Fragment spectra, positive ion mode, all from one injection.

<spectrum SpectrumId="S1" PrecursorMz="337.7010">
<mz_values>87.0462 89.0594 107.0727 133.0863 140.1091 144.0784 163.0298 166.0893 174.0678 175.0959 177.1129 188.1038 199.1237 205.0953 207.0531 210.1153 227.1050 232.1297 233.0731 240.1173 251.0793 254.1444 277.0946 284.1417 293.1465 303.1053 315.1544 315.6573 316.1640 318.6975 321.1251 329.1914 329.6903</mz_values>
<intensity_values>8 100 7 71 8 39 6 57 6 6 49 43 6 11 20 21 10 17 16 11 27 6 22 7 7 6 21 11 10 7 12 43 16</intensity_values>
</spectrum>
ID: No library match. Formula: undetermined. Low-mass fragments fit 89.0594 C4H9O2+. Retention time: 187 s.

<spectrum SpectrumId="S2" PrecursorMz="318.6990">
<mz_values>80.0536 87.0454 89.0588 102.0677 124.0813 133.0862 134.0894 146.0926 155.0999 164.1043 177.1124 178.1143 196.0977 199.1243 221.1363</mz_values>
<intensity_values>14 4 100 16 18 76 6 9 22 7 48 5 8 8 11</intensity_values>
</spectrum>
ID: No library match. Formula: undetermined. Low-mass fragments fit 89.0588 C4H9O2+. Retention time: 187 s.

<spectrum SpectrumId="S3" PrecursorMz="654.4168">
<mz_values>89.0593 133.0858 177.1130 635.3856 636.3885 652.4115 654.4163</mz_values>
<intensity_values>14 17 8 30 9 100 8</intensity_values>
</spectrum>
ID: [M+NH4]+ of C28H58O15; best candidate, uncertain: HO-PEG14-OH, OCCOCCOCCOCCOCCOCCOCCOCCOCCOCCOCCOCCOCCOCCO. What was isolated is the M+2 isotope of that ion. Estimated probability 0.69. Retention time: 187 s.

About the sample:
Source: Homo sapiens
MS platform: maXis
Study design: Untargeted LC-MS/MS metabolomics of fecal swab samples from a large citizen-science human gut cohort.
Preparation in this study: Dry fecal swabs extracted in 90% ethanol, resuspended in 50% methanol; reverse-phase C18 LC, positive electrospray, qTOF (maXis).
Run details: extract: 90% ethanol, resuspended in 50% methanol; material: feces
Project: AmericanGut3K dataset
MassIVE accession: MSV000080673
